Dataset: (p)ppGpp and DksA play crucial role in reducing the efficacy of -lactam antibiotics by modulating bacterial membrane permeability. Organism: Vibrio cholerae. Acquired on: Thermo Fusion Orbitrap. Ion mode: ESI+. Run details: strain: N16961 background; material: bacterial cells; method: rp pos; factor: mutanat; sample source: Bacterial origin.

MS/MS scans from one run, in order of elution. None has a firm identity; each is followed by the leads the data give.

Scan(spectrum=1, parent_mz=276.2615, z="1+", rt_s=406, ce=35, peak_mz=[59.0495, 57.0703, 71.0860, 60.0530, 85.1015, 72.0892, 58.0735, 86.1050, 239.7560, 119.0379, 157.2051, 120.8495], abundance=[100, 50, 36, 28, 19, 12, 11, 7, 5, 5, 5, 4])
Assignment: C16H35O3+; most likely C16H34O3 as [M+H]+. No structure assigned. The selected precursor is its M+1 isotope peak.

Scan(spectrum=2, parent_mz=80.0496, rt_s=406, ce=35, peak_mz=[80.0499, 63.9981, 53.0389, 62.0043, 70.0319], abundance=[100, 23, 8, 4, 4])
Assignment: Ion formula probably C5H6N+.

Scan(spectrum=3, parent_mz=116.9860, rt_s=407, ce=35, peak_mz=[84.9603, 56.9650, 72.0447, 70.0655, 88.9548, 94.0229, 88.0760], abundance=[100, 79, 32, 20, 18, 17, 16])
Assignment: Likely inorganic or metal-containing ion. This scan alone may not settle the call.

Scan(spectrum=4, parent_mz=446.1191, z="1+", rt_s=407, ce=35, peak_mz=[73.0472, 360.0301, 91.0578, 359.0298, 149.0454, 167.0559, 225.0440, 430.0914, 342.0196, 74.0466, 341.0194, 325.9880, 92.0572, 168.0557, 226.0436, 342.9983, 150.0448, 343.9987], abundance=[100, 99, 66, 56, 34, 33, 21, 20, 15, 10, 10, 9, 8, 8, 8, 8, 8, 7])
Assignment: Likely siloxane background ion.

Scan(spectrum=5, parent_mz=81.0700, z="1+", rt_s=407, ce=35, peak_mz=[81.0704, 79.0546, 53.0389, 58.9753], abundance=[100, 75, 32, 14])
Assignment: Composition C6H9+; not identified further. May be an in-source fragment.

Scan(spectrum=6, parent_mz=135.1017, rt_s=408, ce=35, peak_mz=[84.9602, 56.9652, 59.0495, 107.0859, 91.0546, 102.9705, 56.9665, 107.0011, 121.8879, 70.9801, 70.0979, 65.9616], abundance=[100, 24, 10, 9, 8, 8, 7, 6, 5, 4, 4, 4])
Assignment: Ion formula probably C6H15O3+. Much of the strong signal is not assigned to this ion. The spectrum may be mixed.

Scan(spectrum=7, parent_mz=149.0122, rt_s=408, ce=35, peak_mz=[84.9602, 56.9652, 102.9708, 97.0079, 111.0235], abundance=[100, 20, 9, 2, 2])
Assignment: Likely calcium adduct ion: CaC3H9O4+. The spectrum may be mixed.

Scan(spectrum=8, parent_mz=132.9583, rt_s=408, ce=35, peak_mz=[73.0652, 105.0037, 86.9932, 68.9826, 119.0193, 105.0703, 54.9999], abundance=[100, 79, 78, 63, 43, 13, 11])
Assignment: Not annotated. The spectrum may be mixed.
